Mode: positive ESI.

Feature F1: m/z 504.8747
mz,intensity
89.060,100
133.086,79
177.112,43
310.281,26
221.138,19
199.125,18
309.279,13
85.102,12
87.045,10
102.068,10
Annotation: By mass alone: 89.060 C4H9O2+, 87.045 C4H7O2+, 85.102 C6H13+. No formula scored well. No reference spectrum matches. Observed at 8.4 min.

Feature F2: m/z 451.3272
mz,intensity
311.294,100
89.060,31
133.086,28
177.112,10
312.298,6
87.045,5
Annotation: By mass alone: 89.060 C4H9O2+. No formula scored well. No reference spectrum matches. Observed at 8.6 min.

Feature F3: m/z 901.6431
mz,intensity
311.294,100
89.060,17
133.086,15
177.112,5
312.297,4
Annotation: By mass alone: 89.060 C4H9O2+. No formula scored well. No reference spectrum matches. Observed at 8.7 min.

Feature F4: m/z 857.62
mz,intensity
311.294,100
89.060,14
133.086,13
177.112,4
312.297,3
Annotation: By mass alone: 89.060 C4H9O2+. No formula scored well. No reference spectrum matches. Observed at 8.7 min.

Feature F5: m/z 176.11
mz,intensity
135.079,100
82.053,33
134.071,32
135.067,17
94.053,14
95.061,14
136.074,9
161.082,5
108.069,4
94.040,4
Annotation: No formula scored well. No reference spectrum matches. Observed at 8.7 min.

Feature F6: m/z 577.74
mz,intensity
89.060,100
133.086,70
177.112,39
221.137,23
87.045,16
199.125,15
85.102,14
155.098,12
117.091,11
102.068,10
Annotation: By mass alone: 117.091 C6H13O2+, 89.060 C4H9O2+, 85.102 C6H13+. No formula scored well. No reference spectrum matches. Observed at 8.8 min.

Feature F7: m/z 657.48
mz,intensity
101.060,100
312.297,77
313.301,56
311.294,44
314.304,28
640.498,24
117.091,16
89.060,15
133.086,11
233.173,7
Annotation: By mass alone: 117.091 C6H13O2+, 101.060 C5H9O2+, 89.060 C4H9O2+. No formula scored well. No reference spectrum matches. Observed at 8.8 min.

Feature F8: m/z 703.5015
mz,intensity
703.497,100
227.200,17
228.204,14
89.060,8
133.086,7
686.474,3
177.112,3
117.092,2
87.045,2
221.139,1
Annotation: Tentative composition C34H72NO13+. What was isolated is the M+1 isotope of that ion. Estimated probability 0.54. Observed at 9.0 min.

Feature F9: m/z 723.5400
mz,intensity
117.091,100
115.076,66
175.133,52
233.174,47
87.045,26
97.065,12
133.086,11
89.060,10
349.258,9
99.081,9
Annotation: By mass alone: 117.091 C6H13O2+, 115.076 C6H11O2+, 99.081 C6H11O+, 97.065 C6H9O+, 89.060 C4H9O2+, 87.045 C4H7O2+. No formula scored well. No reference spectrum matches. Observed at 9.1 min.

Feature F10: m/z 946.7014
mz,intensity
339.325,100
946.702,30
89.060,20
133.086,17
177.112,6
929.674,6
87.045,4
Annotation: By mass alone: 89.060 C4H9O2+. No formula scored well. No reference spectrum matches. Observed at 9.1 min.

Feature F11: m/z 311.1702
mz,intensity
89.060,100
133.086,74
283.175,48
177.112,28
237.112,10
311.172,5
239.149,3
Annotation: By mass alone: 89.060 C4H9O2+. No formula scored well. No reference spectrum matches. Observed at 9.1 min.

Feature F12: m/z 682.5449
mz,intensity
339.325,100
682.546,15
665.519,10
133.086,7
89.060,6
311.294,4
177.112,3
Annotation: By mass alone: 89.060 C4H9O2+. No formula scored well. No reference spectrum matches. Observed at 9.2 min.

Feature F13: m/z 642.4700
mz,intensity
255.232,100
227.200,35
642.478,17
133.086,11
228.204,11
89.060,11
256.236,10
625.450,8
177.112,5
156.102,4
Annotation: By mass alone: 89.060 C4H9O2+. No formula scored well. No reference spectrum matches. Observed at 9.4 min.

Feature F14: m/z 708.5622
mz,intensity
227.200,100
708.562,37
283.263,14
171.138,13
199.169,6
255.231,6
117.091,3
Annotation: By mass alone: 171.138 C10H19O2+. No formula scored well. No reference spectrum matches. Observed at 9.5 min.

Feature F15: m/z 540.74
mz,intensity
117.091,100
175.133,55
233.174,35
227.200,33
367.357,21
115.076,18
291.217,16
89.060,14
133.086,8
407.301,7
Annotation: By mass alone: 117.091 C6H13O2+, 115.076 C6H11O2+, 89.060 C4H9O2+. No formula scored well. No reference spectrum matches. Observed at 9.5 min.

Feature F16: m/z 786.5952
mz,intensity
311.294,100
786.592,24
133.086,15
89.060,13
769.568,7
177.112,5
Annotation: By mass alone: 89.060 C4H9O2+. No formula scored well. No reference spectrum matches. Observed at 9.6 min.

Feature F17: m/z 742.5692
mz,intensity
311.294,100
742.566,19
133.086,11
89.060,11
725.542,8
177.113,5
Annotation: By mass alone: 89.060 C4H9O2+. No formula scored well. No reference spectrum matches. Observed at 9.7 min.

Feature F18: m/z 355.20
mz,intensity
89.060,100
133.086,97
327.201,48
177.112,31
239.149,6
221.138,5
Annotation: By mass alone: 89.060 C4H9O2+. No formula scored well. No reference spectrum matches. Observed at 9.8 min.

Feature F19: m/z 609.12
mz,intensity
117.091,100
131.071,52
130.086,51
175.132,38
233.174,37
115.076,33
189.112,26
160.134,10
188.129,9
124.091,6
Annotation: By mass alone: 160.134 C8H18NO2+, 131.071 C6H11O3+, 130.086 C6H12NO2+, 117.091 C6H13O2+, 115.076 C6H11O2+. No formula scored well. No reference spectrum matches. Observed at 9.8 min.

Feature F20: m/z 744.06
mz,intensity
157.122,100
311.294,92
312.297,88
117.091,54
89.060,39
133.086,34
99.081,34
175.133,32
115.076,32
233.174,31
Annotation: By mass alone: 157.122 C9H17O2+, 117.091 C6H13O2+, 115.076 C6H11O2+, 99.081 C6H11O+, 89.060 C4H9O2+. No formula scored well. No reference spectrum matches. Observed at 9.8 min.

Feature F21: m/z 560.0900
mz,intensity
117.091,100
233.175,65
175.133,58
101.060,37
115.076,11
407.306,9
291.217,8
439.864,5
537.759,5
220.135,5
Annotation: By mass alone: 117.091 C6H13O2+, 115.076 C6H11O2+, 101.060 C5H9O2+. No formula scored well. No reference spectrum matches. Observed at 9.8 min.

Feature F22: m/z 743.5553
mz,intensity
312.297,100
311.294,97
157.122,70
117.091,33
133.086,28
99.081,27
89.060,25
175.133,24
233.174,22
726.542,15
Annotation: By mass alone: 157.122 C9H17O2+, 117.091 C6H13O2+, 99.081 C6H11O+, 89.060 C4H9O2+. No formula scored well. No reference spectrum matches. Observed at 9.9 min.

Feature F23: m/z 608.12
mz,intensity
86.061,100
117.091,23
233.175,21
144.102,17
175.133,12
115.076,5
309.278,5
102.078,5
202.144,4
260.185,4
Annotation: By mass alone: 144.102 C7H14NO2+, 117.091 C6H13O2+, 115.076 C6H11O2+, 86.061 C4H8NO+. No formula scored well. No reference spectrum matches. Observed at 10.0 min.

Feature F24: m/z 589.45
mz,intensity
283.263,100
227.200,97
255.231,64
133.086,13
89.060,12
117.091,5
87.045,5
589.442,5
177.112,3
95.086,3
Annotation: By mass alone: 117.091 C6H13O2+, 89.060 C4H9O2+, 87.045 C4H7O2+. No formula scored well. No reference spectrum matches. Observed at 10.0 min.

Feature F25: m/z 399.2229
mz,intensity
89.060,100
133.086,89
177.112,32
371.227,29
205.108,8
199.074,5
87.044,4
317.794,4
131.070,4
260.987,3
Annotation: By mass alone: 89.060 C4H9O2+. No formula scored well. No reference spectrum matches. Observed at 10.1 min.

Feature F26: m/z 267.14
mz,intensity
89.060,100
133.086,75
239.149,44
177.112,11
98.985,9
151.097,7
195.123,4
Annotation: By mass alone: 89.060 C4H9O2+. No formula scored well. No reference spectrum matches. Observed at 10.1 min.

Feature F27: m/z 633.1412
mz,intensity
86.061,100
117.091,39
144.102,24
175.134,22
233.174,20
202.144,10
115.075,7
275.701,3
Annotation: By mass alone: 117.091 C6H13O2+, 115.075 C6H11O2+, 86.061 C4H8NO+. No formula scored well. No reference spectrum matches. Observed at 10.3 min.

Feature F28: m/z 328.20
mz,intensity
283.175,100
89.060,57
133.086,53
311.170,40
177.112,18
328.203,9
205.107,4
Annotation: By mass alone: 89.060 C4H9O2+. No formula scored well. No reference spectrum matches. Observed at 10.3 min.

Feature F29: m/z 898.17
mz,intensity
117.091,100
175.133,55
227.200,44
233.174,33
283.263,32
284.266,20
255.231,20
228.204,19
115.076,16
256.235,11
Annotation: By mass alone: 117.091 C6H13O2+, 115.076 C6H11O2+. No formula scored well. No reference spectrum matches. Observed at 10.3 min.

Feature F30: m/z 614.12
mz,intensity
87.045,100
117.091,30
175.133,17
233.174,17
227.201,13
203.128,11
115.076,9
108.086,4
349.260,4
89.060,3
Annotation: By mass alone: 117.091 C6H13O2+, 115.076 C6H11O2+, 87.045 C4H7O2+. No formula scored well. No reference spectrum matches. Observed at 10.5 min.

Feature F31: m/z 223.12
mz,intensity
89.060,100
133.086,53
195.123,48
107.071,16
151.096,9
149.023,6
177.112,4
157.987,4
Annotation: By mass alone: 107.071 C4H11O3+, 89.060 C4H9O2+. No formula scored well. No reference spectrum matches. Observed at 10.5 min.

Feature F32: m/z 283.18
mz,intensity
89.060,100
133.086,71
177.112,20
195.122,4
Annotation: By mass alone: 89.060 C4H9O2+. No formula scored well. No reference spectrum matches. Observed at 10.6 min.

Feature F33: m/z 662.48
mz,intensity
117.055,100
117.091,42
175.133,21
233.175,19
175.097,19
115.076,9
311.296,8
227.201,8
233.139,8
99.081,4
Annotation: By mass alone: 117.091 C6H13O2+, 117.055 C5H9O3+, 115.076 C6H11O2+. No formula scored well. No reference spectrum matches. Observed at 10.6 min.

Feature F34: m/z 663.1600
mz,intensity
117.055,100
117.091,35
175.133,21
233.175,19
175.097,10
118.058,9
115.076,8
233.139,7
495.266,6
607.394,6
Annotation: By mass alone: 117.091 C6H13O2+, 117.055 C5H9O3+, 115.076 C6H11O2+. No formula scored well. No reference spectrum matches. Observed at 10.6 min.

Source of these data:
Sample origin: Homo sapiens
Instrument: Q Exactive
Material: feces
Method: Q Exactive
Study: AMG SeedGrant
